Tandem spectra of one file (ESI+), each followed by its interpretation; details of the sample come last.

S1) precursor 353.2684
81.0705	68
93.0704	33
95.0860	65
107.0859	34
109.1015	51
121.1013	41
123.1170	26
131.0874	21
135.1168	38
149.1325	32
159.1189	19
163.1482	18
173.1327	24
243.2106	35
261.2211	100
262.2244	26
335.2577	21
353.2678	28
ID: Tentatively the lipid MG 18:3 (C21H36O4, [M+H]+). (p = 0.56). Elutes at 327 s.
Peak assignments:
m/z 81.0705 C6H9+
m/z 93.0704 C7H9+
m/z 95.0860 C7H11+
m/z 107.0859 C8H11+
m/z 109.1015 C8H13+
m/z 121.1013 C9H13+
m/z 123.1170 C9H15+
m/z 135.1168 C10H15+
m/z 149.1325 C11H17+
m/z 163.1482 C12H19+ loss of C9H18O4
m/z 173.1327 C13H17+ loss of C8H20O4
m/z 243.2106 C18H27+ loss of C3H10O4
m/z 261.2211 C18H29O+ loss of C3H8O3
m/z 335.2577 C21H35O3+ loss of H2O
m/z 353.2678 C21H37O4+ (precursor)

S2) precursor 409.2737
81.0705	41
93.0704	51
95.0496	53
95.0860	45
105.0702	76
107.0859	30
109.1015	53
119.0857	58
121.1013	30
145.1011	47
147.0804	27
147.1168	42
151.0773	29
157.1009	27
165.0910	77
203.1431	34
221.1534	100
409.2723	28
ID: C27H37O3+; most likely C27H36O3 as [M+H]+. No structure assigned. Class: Prenol lipids. (p = 0.81). Elutes at 328 s.
Candidates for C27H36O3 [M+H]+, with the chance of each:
Apo-10'-violaxanthal, CC(C=CC=O)=CC=CC=C(C)C=CC=C(C)C=CC12OC1(C)CC(O)CC2(C)C (23%)
CC(C=CC=O)=CC=CC=C(C)C=CC=C(C)C1C=C2C(C)(C)CC(O)CC2(C)O1 (in silico) (5%)
CC(=O)CCCC(C)(C)C(=O)C=CC(C)=CC=CC(C)=CC=CC=C(C)C=CC=O (3%)
none of these (69%)
Peak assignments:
m/z 81.0705 C6H9+
m/z 93.0704 C7H9+
m/z 95.0496 C6H7O+
m/z 95.0860 C7H11+
m/z 105.0702 C8H9+
m/z 107.0859 C8H11+
m/z 109.1015 C8H13+
m/z 119.0857 C9H11+
m/z 121.1013 C9H13+
m/z 145.1011 C11H13+
m/z 147.0804 C10H11O+
m/z 147.1168 C11H15+
m/z 157.1009 C12H13+
m/z 165.0910 C10H13O2+
m/z 203.1431 C14H19O+
m/z 221.1534 C14H21O2+ loss of C13H16O
m/z 409.2723 C27H37O3+ (precursor)

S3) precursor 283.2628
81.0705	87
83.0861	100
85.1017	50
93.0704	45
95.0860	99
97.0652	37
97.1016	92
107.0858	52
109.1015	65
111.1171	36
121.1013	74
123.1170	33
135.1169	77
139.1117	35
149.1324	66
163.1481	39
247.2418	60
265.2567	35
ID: C18H35O2+; most likely C18H34O2 as [M+H]+. No structure assigned. Class: Fatty Acyls. (p = 0.87). Elutes at 328 s.
Peak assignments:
m/z 81.0705 C6H9+
m/z 83.0861 C6H11+
m/z 85.1017 C6H13+ loss of C12H22O2
m/z 93.0704 C7H9+ loss of C11H26O2
m/z 95.0860 C7H11+ loss of C11H24O2
m/z 97.0652 C6H9O+ loss of C12H26O
m/z 97.1016 C7H13+ loss of C11H22O2
m/z 107.0858 C8H11+ loss of C10H24O2
m/z 109.1015 C8H13+ loss of C10H22O2
m/z 111.1171 C8H15+ loss of C10H20O2
m/z 121.1013 C9H13+ loss of C9H22O2
m/z 123.1170 C9H15+ loss of C9H20O2
m/z 135.1169 C10H15+ loss of C8H20O2
m/z 139.1117 C9H15O+ loss of C9H20O
m/z 149.1324 C11H17+ loss of C7H18O2
m/z 247.2418 C18H31+ loss of 2 H2O

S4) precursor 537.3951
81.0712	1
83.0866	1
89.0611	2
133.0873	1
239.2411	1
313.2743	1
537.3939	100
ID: Best ion formula, uncertain: C35H53O4+. This scan alone may not settle the call. Elutes at 329 s.

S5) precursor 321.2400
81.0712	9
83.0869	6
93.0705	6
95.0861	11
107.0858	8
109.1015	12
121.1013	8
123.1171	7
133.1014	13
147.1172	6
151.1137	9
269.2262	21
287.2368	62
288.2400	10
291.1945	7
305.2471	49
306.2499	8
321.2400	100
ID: Best ion formula, uncertain: C18H34NaO3+. Elutes at 330 s.

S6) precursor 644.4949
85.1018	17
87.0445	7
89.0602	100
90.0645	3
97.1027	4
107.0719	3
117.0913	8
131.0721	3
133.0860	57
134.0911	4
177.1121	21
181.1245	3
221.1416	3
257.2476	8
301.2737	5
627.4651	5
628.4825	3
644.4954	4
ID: [M+NH4]+ of C32H66O11; a weak lead is CCCCCCCCCCCCOCCOCCOCCOCCOCCOCCOCCOCCOCCOCCO or something close to it. Class: Organooxygen compounds. (p = 0.67). Elutes at 330 s.
Candidates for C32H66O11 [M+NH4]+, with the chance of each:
CCCCCCCCCCCCOCCOCCOCCOCCOCCOCCOCCOCCOCCOCCO (67%)
CC(C)CC(C)CC(CC(C)C)OCCOCCOCCOCCOCCOCCOCCOCCOCCOCCO (3%)
none of these (30%)
Peak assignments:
m/z 85.1018 C6H13+
m/z 87.0445 C4H7O2+
m/z 89.0602 C4H9O2+
m/z 117.0913 C6H13O2+
m/z 133.0860 C6H13O3+
m/z 177.1121 C8H17O4+
m/z 257.2476 C16H33O2+
m/z 301.2737 C18H37O3+
m/z 644.4954 C32H70NO11+ (precursor)

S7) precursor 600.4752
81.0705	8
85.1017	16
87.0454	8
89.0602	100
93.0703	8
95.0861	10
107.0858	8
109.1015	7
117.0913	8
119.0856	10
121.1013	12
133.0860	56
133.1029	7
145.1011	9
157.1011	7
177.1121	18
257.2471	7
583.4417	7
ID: Small ions: 157.1011 C12H13+, 145.1011 C11H13+, 121.1013 C9H13+, 119.0856 C9H11+, 117.0913 C6H13O2+, 109.1015 C8H13+, 107.0858 C8H11+, 95.0861 C7H11+, 93.0703 C7H9+, 89.0602 C4H9O2+, 85.1017 C6H13+, 81.0705 C6H9+. No formula scored well. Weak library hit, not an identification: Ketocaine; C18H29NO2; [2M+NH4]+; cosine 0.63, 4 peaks. Elutes at 331 s.

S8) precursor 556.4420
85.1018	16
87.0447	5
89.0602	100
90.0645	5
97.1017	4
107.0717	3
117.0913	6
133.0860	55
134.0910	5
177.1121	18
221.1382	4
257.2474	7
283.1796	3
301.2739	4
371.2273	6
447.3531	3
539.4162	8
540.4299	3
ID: [M+NH4]+ of C28H58O9; a weak lead is Octaethylene glycol monododecyl ether, CCCCCCCCCCCCOCCOCCOCCOCCOCCOCCOCCOCCO or something close to it. Class: Organooxygen compounds. (p = 0.58). Elutes at 332 s.
Candidates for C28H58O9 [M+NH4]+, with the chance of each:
Octaethylene glycol monododecyl ether, CCCCCCCCCCCCOCCOCCOCCOCCOCCOCCOCCOCCO (58%)
none of these (42%)
Peak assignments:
m/z 85.1018 C6H13+
m/z 87.0447 C4H7O2+
m/z 89.0602 C4H9O2+
m/z 117.0913 C6H13O2+
m/z 133.0860 C6H13O3+
m/z 177.1121 C8H17O4+
m/z 257.2474 C16H33O2+
m/z 301.2739 C18H37O3+
m/z 371.2273 C16H35O9+ loss of C12H27N
m/z 539.4162 C28H59O9+ loss of NH3

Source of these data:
Organism: Zea mays
Instrument: Q-Exactive
Sample: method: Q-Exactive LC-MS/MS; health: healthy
Dataset: 3D-Maize I
